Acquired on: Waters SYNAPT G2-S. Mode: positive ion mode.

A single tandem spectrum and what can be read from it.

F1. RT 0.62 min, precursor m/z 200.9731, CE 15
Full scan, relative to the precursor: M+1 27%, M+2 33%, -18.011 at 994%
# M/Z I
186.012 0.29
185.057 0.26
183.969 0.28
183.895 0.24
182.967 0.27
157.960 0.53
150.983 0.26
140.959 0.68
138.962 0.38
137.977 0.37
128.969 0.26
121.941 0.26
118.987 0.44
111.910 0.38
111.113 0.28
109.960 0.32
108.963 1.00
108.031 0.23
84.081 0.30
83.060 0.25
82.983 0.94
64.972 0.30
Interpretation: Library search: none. Formula: undetermined.
